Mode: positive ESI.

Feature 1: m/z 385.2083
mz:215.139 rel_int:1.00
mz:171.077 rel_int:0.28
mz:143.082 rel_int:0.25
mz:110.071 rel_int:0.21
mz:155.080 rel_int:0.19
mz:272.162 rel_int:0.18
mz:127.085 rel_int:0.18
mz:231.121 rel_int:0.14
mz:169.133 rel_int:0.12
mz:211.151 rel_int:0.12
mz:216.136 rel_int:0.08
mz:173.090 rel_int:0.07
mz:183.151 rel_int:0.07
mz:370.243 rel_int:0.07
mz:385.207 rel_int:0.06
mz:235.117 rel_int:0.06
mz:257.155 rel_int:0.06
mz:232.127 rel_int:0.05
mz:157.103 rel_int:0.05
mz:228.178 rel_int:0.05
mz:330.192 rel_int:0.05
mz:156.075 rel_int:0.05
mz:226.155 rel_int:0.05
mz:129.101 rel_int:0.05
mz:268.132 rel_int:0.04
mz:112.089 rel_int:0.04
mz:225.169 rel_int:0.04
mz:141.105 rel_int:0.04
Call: Ion formula probably C17H29N4O6+. Estimated probability 0.56. RT = 2.7 min.
Peak assignments: 385.207: C17H29N4O6+ precursor | 231.121: C11H19O5+ | 226.155: C11H20N3O2+ | 215.139: C10H19N2O3+ | 173.090: C7H13N2O3+ | 169.133: C9H17N2O+ | 156.075: C6H10N3O2+ | 143.082: C6H11N2O2+ | 129.101: C6H13N2O+ | 110.071: C5H8N3+

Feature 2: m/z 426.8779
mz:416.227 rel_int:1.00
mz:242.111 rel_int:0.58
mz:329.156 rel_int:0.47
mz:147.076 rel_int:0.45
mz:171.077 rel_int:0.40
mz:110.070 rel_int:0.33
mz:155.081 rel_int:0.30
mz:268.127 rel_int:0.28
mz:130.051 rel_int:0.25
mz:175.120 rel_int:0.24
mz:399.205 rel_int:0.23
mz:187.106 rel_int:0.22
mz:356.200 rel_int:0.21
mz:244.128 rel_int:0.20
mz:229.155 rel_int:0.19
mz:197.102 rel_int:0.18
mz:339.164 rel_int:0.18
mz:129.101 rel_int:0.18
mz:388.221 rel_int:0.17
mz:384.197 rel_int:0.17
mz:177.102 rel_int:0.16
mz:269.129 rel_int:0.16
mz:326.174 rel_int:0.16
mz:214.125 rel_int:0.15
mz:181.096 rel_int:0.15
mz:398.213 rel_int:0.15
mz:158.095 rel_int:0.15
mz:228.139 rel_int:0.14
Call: Small ions: 155.081 C7H11N2O2+, 147.076 C5H11N2O3+. RT = 2.7 min

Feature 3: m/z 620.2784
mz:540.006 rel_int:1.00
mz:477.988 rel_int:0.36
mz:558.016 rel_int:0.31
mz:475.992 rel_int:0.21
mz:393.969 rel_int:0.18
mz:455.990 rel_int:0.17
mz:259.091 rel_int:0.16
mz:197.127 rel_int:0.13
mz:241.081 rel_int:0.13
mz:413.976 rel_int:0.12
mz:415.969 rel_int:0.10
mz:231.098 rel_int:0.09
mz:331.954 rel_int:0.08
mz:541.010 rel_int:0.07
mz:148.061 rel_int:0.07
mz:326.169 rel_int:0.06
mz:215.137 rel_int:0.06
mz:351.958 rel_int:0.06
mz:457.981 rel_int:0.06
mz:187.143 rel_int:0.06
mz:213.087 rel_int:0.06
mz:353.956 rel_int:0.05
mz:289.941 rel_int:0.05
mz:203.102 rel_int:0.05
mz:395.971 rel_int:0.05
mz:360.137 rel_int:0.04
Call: C25H42N5O13+; most likely C25H41N5O13 as [M+H]+. No structure assigned. Much of the strong signal is not assigned to this ion. RT = 2.8 min

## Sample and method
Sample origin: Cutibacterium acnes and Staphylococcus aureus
Acquired on: maXis
Study design: Cutibacterium acnes and Staphylococcus aureus were grown alone and together in BHI liquid medium under anaerobic conditions for 3-5 days. Culture supernatants were extracted with XAD16 resin to compare the metabolites of monocultures and cocultures. Medium blanks, solvent blanks and a standard mix were also run.
Run details: medium: BHI liquid medium; treatment: coculture; strain: KPA171202 and JE2; material: culture supernatant XAD16 extract; method: C18 reversed phase, ESI positive, maXis Q-TOF; setting: anaerobic culture
Data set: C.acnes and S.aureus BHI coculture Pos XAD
